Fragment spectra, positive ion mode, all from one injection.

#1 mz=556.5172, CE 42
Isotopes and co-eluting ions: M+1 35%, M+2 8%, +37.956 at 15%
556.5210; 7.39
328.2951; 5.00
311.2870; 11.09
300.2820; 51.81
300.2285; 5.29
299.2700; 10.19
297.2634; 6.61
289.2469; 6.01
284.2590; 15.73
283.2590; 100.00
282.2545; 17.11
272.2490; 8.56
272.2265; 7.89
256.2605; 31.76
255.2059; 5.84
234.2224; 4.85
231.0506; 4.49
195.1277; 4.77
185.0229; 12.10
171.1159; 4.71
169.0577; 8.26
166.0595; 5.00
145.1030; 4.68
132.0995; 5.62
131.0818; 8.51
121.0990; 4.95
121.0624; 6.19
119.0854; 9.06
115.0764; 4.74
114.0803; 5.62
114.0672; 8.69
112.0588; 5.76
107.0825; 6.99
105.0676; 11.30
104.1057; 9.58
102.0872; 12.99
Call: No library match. No confident formula. Fragments with one fitting formula: 119.0854 C9H11+, 104.1057 C5H14NO+. Observed at 638 s.

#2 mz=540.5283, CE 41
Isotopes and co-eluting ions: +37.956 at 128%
340.3178; 3.28
338.3342; 5.89
312.3210; 4.74
312.2921; 4.78
311.2896; 67.77
309.2760; 8.45
302.2982; 3.87
285.2936; 3.44
284.2898; 50.15
283.2605; 38.94 C18H35O2+
274.2695; 9.77
257.2635; 6.75
256.2599; 100.00 C16H34NO+
227.1954; 7.50
184.0705; 10.28
133.0967; 6.15
131.0833; 3.37
124.9971; 10.41
123.1148; 4.19
119.0855; 4.20 C9H11+
109.0989; 3.91
107.0832; 5.32
105.1082; 3.05
104.1051; 23.84 C5H14NO+
102.0895; 27.59 C5H12NO+
Call: Tentative composition C34H70NO3+. This scan alone may not settle the call. Observed at 630 s.

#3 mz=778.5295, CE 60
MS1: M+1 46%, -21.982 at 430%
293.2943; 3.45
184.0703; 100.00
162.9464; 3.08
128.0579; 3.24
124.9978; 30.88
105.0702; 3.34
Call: Ion formula C42H78NNaO8P+; adduct and structure open. Another ion of the same compound would help confirm this. Observed at 653 s.

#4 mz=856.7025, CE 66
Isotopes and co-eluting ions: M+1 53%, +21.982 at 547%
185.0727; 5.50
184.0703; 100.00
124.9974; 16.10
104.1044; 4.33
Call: Tentative composition C50H97NO7P+. The selected precursor is its M+2 isotope peak. Observed at 747 s.

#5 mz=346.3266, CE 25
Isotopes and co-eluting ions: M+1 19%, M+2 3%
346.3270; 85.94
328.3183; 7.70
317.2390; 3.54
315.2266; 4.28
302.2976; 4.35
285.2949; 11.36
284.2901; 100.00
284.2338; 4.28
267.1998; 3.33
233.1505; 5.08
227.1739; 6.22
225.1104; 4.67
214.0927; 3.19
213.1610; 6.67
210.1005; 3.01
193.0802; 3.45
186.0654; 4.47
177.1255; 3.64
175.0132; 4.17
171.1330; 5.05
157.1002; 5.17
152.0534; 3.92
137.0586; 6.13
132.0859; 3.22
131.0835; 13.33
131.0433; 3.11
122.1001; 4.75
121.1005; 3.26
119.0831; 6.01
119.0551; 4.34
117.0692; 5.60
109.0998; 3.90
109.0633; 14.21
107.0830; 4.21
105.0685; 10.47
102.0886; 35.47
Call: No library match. No confident formula. Fragments with one fitting formula: 117.0692 C9H9+, 105.0685 C8H9+. Observed at 482 s.

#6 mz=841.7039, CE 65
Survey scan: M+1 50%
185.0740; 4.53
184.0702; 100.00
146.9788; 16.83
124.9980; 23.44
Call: Ion formula C49H98N2O6P+; adduct and structure open. This scan alone may not settle the call. Observed at 765 s.

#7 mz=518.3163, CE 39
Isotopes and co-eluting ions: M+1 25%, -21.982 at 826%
516.4680; 7.68
459.2339; 15.41
373.3094; 4.75
327.2608; 3.94
313.2685; 19.81
286.2677; 5.41
285.2630; 13.90
284.2573; 4.67 C17H34NO2+
265.2648; 4.17
263.2501; 3.75
262.2495; 20.00
259.2667; 5.09
258.2610; 4.70
237.2361; 5.96
217.1871; 4.99
206.0620; 4.23
185.1305; 5.86 C14H17+
184.0711; 6.77
177.1256; 6.57 C12H17O+
177.0004; 4.62
173.1256; 4.01
155.1421; 4.58 C10H19O+
146.9799; 26.05 C2H5NaO4P+
139.1173; 9.38
137.1317; 3.64
135.1125; 5.31
133.0993; 7.24 C10H13+
127.1096; 14.81
123.1172; 8.15
121.1005; 7.43 C9H13+
118.0578; 3.90
109.0996; 14.17 C8H13+
107.0869; 4.50
105.0034; 6.77
104.1060; 100.00 C5H14NO+
102.0898; 11.73 C5H12NO+
Call: Tentatively the lipid LPC 16:0 (C24H50NO7P, [M+Na]+). Observed at 632 s.

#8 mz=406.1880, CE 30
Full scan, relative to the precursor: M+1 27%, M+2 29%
406.1852; 7.17 precursor
255.1078; 3.40
119.0460; 3.04
105.0681; 7.82 C8H9+
101.1132; 4.54
100.1107; 100.00 C6H14N+
Call: [M+H]+ of C26H28ClNO; best candidate, uncertain: Enclomiphene, CCN(CC)CCOc1ccc(C(=C(Cl)c2ccccc2)c2ccccc2)cc1. Observed at 458 s.
Structure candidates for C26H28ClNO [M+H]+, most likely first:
  Enclomiphene, CCN(CC)CCOc1ccc(C(=C(Cl)c2ccccc2)c2ccccc2)cc1, p=0.58
  something else, p=0.42

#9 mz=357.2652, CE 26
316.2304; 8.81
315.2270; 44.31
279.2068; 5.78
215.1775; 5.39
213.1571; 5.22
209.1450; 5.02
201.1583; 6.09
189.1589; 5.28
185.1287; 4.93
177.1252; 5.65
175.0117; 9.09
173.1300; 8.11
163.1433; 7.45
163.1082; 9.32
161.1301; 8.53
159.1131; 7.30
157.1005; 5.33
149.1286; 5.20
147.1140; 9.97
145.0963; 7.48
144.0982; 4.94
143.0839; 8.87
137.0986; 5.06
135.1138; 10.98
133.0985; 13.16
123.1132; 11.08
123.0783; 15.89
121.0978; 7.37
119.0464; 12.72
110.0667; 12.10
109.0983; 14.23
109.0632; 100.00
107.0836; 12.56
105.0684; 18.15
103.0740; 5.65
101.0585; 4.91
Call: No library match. No confident formula. Fragments with one fitting formula: 157.1005 C12H13+, 143.0839 C11H11+, 105.0684 C8H9+. Observed at 478 s.

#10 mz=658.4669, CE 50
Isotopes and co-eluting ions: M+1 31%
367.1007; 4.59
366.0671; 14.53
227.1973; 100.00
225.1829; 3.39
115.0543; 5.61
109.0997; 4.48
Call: Ion formula C32H68NO12+; adduct and structure open. This scan alone may not settle the call. Some main peaks are unassigned, so the spectrum may be mixed. Observed at 545 s.

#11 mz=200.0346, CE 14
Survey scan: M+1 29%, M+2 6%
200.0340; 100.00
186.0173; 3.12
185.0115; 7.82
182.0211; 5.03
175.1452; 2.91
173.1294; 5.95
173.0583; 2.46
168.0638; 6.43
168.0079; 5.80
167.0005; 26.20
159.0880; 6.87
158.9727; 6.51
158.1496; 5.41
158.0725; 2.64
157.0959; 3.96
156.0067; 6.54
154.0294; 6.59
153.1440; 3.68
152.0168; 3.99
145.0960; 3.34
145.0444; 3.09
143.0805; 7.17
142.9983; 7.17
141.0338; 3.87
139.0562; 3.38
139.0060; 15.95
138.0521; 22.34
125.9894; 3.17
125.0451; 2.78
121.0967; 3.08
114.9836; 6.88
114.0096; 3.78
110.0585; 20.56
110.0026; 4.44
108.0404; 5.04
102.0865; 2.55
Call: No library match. No confident formula. Neutral losses: CH4O to 168.0079, CH2O2 to 154.0294. Observed at 496 s.

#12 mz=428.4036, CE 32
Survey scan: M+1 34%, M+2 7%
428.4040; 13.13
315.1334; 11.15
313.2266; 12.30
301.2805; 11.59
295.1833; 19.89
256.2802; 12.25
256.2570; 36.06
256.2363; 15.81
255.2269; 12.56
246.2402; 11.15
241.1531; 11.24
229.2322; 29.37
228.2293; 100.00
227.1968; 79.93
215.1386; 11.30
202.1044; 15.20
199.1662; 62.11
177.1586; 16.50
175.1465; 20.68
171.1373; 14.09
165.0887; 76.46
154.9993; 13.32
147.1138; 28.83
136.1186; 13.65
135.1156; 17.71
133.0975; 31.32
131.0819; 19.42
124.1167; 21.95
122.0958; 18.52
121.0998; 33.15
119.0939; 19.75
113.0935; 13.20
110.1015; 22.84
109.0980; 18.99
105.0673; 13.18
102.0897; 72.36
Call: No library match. No confident formula. Fragments with one fitting formula: 171.1373 C10H19O2+, 135.1156 C10H15+, 122.0958 C8H12N+, 121.0998 C9H13+. Observed at 604 s.

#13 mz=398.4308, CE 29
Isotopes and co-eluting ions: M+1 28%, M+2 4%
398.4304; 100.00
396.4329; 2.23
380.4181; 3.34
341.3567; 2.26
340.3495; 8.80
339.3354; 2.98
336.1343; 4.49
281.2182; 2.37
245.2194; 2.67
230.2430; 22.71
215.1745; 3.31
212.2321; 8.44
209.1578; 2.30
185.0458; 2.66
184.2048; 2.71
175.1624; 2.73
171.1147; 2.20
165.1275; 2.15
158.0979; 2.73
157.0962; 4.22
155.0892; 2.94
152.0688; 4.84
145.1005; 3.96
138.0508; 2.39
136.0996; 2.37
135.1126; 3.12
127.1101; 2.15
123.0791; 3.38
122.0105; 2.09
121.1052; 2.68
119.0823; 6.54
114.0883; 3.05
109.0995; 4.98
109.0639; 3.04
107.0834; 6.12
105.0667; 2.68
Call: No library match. No confident formula. Fragments with one fitting formula: 171.1147 C13H15+, 145.1005 C11H13+, 109.0995 C8H13+. Observed at 611 s.

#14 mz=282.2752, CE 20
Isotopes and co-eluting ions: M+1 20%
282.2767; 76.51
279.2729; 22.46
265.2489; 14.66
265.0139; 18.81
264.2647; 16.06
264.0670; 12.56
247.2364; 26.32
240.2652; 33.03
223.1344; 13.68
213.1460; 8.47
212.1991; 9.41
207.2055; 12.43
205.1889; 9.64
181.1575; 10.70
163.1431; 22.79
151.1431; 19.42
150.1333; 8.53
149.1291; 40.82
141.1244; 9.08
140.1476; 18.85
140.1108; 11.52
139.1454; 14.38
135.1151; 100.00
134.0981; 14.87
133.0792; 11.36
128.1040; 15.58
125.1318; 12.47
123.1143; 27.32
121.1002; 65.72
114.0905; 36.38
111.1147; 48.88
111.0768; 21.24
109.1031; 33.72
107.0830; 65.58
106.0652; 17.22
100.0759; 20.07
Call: Tentative composition C18H36NO+. This scan alone may not settle the call. Observed at 532 s.

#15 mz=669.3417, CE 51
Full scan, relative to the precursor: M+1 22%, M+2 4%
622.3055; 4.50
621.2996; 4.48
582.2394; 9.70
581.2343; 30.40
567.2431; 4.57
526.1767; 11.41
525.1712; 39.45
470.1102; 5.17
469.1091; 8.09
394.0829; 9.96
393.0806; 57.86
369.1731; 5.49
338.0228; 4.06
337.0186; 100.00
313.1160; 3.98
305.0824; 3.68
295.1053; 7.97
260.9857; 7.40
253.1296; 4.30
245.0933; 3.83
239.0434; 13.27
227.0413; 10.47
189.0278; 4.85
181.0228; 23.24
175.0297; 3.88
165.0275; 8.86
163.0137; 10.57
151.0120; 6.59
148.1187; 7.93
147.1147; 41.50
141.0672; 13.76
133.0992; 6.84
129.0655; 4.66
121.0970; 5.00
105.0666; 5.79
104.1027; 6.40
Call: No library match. No confident formula. Fragments with one fitting formula: 147.1147 C11H15+, 133.0992 C10H13+. Observed at 603 s.

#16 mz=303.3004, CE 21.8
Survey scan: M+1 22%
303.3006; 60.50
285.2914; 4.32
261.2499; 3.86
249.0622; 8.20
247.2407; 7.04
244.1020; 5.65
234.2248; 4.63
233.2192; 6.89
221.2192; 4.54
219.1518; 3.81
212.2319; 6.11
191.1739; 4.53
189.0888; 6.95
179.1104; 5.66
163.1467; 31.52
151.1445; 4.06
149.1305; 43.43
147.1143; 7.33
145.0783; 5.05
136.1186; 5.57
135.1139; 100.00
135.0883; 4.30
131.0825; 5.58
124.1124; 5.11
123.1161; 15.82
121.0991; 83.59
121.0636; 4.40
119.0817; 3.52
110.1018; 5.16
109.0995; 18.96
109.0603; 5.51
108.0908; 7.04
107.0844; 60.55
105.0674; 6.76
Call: Tentative composition C22H39+. Another ion of the same compound would help confirm this. Observed at 602 s.

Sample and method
Sample origin: Homo sapiens
Instrument: Agilent 6550 QTOF
Run details: method: RPLC positive mode; material: follicular fluid; sample source: Follicular fluid; fertility status: Control
Dataset: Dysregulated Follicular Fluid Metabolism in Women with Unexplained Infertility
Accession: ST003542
